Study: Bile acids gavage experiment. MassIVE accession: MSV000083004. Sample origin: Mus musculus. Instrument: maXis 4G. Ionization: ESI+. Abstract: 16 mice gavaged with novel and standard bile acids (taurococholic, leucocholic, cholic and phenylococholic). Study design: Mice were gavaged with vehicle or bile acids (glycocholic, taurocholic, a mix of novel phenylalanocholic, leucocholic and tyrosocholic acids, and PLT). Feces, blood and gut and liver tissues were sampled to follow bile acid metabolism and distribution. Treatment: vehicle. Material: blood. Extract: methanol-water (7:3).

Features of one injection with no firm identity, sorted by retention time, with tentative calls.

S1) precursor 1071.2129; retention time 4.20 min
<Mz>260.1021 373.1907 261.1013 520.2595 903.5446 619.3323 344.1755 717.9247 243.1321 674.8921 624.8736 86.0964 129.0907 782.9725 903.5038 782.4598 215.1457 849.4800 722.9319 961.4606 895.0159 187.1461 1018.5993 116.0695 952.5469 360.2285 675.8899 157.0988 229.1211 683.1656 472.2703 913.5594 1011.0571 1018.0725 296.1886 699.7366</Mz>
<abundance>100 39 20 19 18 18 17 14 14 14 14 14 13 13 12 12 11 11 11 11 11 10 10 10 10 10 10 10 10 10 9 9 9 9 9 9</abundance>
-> By mass alone: 116.0695 C5H10NO2+, 86.0964 C5H12N+. No confident formula. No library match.

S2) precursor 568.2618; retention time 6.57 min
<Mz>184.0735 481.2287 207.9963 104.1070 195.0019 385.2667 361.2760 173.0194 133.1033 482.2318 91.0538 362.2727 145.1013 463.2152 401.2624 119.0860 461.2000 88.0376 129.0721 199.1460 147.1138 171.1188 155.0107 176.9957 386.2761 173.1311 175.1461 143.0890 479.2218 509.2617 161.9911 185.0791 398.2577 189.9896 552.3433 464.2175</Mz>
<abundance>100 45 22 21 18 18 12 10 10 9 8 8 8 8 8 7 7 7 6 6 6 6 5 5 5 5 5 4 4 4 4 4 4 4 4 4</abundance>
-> Ion formula probably C26H44NNaO9P+. Class: Glycerophospholipids. Another ion of the same compound would help confirm this. Confidence 0.87.
Peak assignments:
- 91.0538 C7H7+
- 104.1070 C5H14NO+
- 119.0860 C9H11+
- 145.1013 C11H13+
- 195.0019 C3H9NaO6P+
- 361.2760 C23H37O3+
- 479.2218 C25H36O7P+ (CH8NNaO2 lost)
- 509.2617 C25H43NaO7P+ (CHNO2 lost)

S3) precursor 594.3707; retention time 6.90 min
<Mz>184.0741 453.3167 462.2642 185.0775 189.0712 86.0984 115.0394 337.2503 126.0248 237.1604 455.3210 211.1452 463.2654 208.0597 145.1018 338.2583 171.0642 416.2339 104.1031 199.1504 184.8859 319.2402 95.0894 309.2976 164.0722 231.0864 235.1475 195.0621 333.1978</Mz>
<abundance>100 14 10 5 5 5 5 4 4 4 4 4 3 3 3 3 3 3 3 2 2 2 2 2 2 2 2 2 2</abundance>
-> A weak lead: PC 21:1;O, C29H56NO9P, [M+H]+. Confidence 0.58.
Peak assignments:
- 115.0394 C5H7O3+
- 189.0712 C15H9+
- 337.2503 C17H38O4P+
- 453.3167 C26H46O4P+
- 462.2642 C22H41NO7P+

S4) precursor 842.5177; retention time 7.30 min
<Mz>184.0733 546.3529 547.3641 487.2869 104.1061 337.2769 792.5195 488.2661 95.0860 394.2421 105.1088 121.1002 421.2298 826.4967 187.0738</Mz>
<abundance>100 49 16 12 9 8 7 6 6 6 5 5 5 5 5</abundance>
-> By mass alone: 104.1061 C5H14NO+, 95.0860 C7H11+. No confident formula. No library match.

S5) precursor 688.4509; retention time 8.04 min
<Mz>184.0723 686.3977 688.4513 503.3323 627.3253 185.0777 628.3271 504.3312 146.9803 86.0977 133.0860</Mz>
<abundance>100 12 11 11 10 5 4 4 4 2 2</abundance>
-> Ion formula probably C36H67NO9P+. Confidence 0.79.
Peak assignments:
- 503.3323 C23H52O9P+
- 688.4513 precursor

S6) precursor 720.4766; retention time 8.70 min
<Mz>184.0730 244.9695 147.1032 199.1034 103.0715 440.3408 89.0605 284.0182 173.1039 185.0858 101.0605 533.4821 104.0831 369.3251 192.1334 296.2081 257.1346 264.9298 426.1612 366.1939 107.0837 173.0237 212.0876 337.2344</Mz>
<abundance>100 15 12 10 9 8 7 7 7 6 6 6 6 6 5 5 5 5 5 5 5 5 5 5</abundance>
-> Likely the lipid PS 31:1 (C37H70NO10P, [M+H]+). Confidence 0.79.
Peak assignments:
- 101.0605 C5H9O2+
- 244.9695 C4H6O10P+
- 257.1346 C20H17+
- 296.2081 C13H30NO6+
- 366.1939 C19H28NO6+
- 440.3408 C25H46NO5+

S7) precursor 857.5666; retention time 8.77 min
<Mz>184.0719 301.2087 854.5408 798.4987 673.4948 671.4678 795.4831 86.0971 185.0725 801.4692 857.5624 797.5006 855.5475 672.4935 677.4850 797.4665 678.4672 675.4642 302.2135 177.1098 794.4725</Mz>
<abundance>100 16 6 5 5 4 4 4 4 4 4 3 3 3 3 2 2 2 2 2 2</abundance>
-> Ion formula probably C46H83NO11P+. What was isolated is the M+1 isotope of that ion. Confidence 0.65.

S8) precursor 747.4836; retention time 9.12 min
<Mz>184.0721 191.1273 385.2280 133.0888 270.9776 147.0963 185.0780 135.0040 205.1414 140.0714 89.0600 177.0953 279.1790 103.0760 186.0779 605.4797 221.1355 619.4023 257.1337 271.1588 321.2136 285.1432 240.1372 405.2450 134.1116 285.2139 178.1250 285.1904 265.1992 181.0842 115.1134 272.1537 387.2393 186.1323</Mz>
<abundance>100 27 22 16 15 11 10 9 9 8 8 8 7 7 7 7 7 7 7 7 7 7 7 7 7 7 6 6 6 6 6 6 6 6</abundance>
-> By mass alone: 140.0714 C7H10NO2+, 89.0600 C4H9O2+. No confident formula. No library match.

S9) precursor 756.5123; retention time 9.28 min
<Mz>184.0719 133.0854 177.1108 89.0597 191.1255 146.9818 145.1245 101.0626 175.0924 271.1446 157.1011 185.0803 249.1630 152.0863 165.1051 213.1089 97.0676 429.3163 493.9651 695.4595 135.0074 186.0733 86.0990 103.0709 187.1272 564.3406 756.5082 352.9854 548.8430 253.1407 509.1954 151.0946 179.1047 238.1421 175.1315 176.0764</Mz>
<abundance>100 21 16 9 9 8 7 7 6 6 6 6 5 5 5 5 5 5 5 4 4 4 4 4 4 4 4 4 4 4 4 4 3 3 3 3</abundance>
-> Ion formula probably C41H75NO9P+. Class: Glycerophospholipids. Confidence 0.83.
Peak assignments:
- 157.1011 C12H13+
- 185.0803 C9H13O4+
- 271.1446 C14H24O3P+

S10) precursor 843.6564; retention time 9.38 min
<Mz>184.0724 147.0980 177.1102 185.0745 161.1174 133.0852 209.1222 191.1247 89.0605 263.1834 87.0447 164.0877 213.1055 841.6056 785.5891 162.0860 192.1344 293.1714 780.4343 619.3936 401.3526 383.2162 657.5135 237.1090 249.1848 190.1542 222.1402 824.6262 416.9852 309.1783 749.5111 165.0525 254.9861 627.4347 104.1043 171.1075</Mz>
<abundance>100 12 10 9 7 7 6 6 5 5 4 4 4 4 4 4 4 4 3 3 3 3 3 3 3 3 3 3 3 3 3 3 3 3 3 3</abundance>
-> Ion formula probably C47H92N2O8P+.
Peak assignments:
- 87.0447 C4H7O2+
- 161.1174 C8H17O3+

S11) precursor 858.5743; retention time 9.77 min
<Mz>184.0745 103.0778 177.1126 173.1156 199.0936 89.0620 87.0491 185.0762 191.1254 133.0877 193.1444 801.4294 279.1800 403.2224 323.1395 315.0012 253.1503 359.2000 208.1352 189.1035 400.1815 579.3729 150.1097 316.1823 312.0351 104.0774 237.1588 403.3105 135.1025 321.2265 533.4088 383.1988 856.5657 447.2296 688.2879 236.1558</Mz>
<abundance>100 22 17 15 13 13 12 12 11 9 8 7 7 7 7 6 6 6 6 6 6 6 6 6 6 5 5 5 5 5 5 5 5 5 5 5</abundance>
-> Ion formula probably C46H85NO11P+. A better scan would help confirm this. Confidence 0.78.
Peak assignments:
- 135.1025 C6H15O3+
- 193.1444 C9H21O4+
- 208.1352 C12H18NO2+
- 279.1800 C13H27O6+
- 321.2265 C16H33O6+
- 323.1395 C17H24O4P+
- 403.2224 C20H36O6P+

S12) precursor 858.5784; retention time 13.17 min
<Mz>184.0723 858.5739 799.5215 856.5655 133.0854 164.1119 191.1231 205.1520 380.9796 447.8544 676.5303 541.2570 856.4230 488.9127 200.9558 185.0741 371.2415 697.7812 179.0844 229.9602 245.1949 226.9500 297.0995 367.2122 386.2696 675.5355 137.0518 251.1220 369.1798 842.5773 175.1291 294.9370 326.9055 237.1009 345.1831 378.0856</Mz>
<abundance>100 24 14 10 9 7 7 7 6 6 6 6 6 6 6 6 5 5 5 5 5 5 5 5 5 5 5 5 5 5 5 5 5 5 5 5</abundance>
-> Likely formula C46H84NO11P ([M+H]+, ion C46H85NO11P+). Class: Glycerophospholipids. Confidence 0.75.
Peak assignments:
- 179.0844 C7H16O3P+
- 367.2122 C20H31O6+
- 371.2415 C20H35O6+
